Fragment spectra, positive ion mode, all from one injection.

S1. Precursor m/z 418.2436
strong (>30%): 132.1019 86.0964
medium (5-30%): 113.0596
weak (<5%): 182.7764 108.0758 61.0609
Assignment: Ion formula probably C20H36NO8+. Confidence 0.57. Retention 4.8 min.
Annotated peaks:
- 86.0964: C5H12N+
- 113.0596: C6H9O2+
- 132.1019: C6H14NO2+

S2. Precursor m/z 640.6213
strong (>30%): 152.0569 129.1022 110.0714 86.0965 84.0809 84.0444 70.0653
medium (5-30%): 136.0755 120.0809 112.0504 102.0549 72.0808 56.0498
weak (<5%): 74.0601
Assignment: By mass alone: 136.0755 C8H10NO+, 129.1022 C6H13N2O+, 120.0809 C8H10N+, 112.0504 C4H6N3O+, 110.0714 C5H8N3+, 102.0549 C4H8NO2+, 86.0965 C5H12N+, 84.0809 C5H10N+, 84.0444 C4H6NO+, 72.0808 C4H10N+, 70.0653 C4H8N+, 56.0498 C3H6N+. Possible markers: 120.0809 (phenylalanine immonium), 110.0714 (histidine immonium), 86.0965 (leucine or isoleucine immonium). Retention 6.1 min.

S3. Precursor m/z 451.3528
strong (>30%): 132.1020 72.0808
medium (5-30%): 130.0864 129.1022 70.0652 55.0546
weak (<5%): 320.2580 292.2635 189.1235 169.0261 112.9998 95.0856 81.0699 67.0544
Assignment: Ion formula probably C26H47N2O4+. Confidence 0.76. Retention 3.2 min.
Annotated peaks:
- 55.0546: C4H7+
- 67.0544: C5H7+
- 70.0652: C4H8N+
- 72.0808: C4H10N+
- 129.1022: C6H13N2O+
- 130.0864: C6H12NO2+
- 132.1020: C6H14NO2+

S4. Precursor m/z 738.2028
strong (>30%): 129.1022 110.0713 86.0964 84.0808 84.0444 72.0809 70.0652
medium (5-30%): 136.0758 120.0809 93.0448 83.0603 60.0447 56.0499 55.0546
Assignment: By mass alone: 136.0758 C8H10NO+, 129.1022 C6H13N2O+, 120.0809 C8H10N+, 110.0713 C5H8N3+, 93.0448 C5H5N2+, 86.0964 C5H12N+, 84.0808 C5H10N+, 84.0444 C4H6NO+, 83.0603 C4H7N2+, 72.0809 C4H10N+, 70.0652 C4H8N+, 60.0447 C2H6NO+, 56.0499 C3H6N+, 55.0546 C4H7+. Possible markers: 136.0758 (tyrosine immonium), 120.0809 (phenylalanine immonium), 110.0713 (histidine immonium). Retention 6.2 min.

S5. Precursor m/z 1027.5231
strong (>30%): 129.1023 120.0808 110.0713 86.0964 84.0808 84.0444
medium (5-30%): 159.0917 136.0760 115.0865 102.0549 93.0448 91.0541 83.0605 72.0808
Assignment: By mass alone: 159.0917 C10H11N2+, 136.0760 C8H10NO+, 129.1023 C6H13N2O+, 120.0808 C8H10N+, 115.0865 C5H11N2O+, 110.0713 C5H8N3+, 102.0549 C4H8NO2+, 93.0448 C5H5N2+, 91.0541 C7H7+, 86.0964 C5H12N+, 84.0808 C5H10N+, 84.0444 C4H6NO+, 83.0605 C4H7N2+, 72.0808 C4H10N+. Possible markers: 136.0760 (tyrosine immonium), 120.0808 (phenylalanine immonium), 110.0713 (histidine immonium). Retention 6.2 min.

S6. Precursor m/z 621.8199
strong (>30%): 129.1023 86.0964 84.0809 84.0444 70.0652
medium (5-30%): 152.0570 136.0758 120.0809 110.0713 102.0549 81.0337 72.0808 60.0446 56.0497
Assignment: By mass alone: 136.0758 C8H10NO+, 129.1023 C6H13N2O+, 120.0809 C8H10N+, 110.0713 C5H8N3+, 102.0549 C4H8NO2+, 86.0964 C5H12N+, 84.0809 C5H10N+, 84.0444 C4H6NO+, 81.0337 C5H5O+, 72.0808 C4H10N+, 70.0652 C4H8N+, 60.0446 C2H6NO+, 56.0497 C3H6N+. Possible markers: 120.0809 (phenylalanine immonium), 110.0713 (histidine immonium), 86.0964 (leucine or isoleucine immonium). Retention 6.2 min.

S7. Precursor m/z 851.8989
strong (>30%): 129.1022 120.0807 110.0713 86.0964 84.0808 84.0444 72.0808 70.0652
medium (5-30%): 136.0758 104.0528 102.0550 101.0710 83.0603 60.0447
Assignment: By mass alone: 136.0758 C8H10NO+, 129.1022 C6H13N2O+, 120.0807 C8H10N+, 110.0713 C5H8N3+, 102.0550 C4H8NO2+, 101.0710 C4H9N2O+, 86.0964 C5H12N+, 84.0808 C5H10N+, 84.0444 C4H6NO+, 83.0603 C4H7N2+, 72.0808 C4H10N+, 70.0652 C4H8N+, 60.0447 C2H6NO+. Possible markers: 136.0758 (tyrosine immonium), 120.0807 (phenylalanine immonium), 110.0713 (histidine immonium). Retention 6.0 min.

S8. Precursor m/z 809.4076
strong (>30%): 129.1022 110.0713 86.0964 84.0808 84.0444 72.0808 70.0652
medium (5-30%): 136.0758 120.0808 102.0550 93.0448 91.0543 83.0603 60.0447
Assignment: By mass alone: 136.0758 C8H10NO+, 129.1022 C6H13N2O+, 120.0808 C8H10N+, 110.0713 C5H8N3+, 102.0550 C4H8NO2+, 93.0448 C5H5N2+, 91.0543 C7H7+, 86.0964 C5H12N+, 84.0808 C5H10N+, 84.0444 C4H6NO+, 83.0603 C4H7N2+, 72.0808 C4H10N+, 70.0652 C4H8N+, 60.0447 C2H6NO+. Possible markers: 136.0758 (tyrosine immonium), 120.0808 (phenylalanine immonium), 110.0713 (histidine immonium). Retention 6.0 min.

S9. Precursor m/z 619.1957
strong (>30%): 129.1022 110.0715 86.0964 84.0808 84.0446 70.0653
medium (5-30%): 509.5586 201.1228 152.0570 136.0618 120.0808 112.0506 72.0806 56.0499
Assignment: By mass alone: 136.0618 C5H6N5+, 129.1022 C6H13N2O+, 120.0808 C8H10N+, 112.0506 C4H6N3O+, 110.0715 C5H8N3+, 86.0964 C5H12N+, 84.0808 C5H10N+, 84.0446 C4H6NO+, 72.0806 C4H10N+, 70.0653 C4H8N+, 56.0499 C3H6N+. Possible markers: 110.0715 (histidine immonium), 86.0964 (leucine or isoleucine immonium), 84.0808 (lysine or pipecolate immonium). Retention 6.2 min.

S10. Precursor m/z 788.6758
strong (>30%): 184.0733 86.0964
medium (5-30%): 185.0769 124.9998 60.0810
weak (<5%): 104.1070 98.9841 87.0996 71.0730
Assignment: By mass alone: 86.0964 C5H12N+, 60.0810 C3H10N+. Retention 3.8 min.

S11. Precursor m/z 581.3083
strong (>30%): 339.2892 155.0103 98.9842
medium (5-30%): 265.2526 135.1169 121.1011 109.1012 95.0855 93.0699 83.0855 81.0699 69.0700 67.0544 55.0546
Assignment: A weak lead: LPI 18:1, C27H51O12P, [M+H-H2O]+. Confidence 0.54. Retention 5.6 min.
Annotated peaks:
- 55.0546: C4H7+
- 67.0544: C5H7+
- 69.0700: C5H9+
- 81.0699: C6H9+
- 83.0855: C6H11+
- 93.0699: C7H9+
- 95.0855: C7H11+
- 98.9842: H4O4P+
- 109.1012: C8H13+
- 121.1011: C9H13+
- 135.1169: C10H15+
- 155.0103: C3H8O5P+
- 265.2526: C18H33O+
- 339.2892: C21H39O3+

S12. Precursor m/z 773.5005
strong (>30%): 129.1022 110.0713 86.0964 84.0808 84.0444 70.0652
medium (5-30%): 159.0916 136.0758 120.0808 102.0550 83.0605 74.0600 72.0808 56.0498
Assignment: By mass alone: 159.0916 C10H11N2+, 136.0758 C8H10NO+, 129.1022 C6H13N2O+, 120.0808 C8H10N+, 110.0713 C5H8N3+, 102.0550 C4H8NO2+, 86.0964 C5H12N+, 84.0808 C5H10N+, 84.0444 C4H6NO+, 83.0605 C4H7N2+, 74.0600 C3H8NO+, 72.0808 C4H10N+, 70.0652 C4H8N+, 56.0498 C3H6N+. Possible markers: 159.0916 (tryptophan immonium), 136.0758 (tyrosine immonium), 120.0808 (phenylalanine immonium). Retention 6.1 min.

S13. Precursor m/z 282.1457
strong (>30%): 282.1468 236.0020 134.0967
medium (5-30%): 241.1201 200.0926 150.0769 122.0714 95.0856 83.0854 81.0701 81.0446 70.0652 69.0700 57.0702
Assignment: By mass alone: 134.0967 C9H12N+, 122.0714 C6H8N3+, 95.0856 C7H11+, 83.0854 C6H11+, 81.0701 C6H9+, 81.0446 C4H5N2+, 70.0652 C4H8N+, 69.0700 C5H9+, 57.0702 C4H9+. Possible markers: 70.0652 (proline immonium). Retention 5.4 min.

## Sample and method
Organism or sample type: Mus musculus
Acquired on: Q Exactive
Sample metadata: time: 89 days post infection; health: healthy; setting: duodenum; distance from anus: 50 cm; method: C8 reverse phase, positive mode, Q Exactive ddMS2; treatment: uninfected control; material: small intestine tissue
Data set: Mice GIMap Small-Intestine Positive
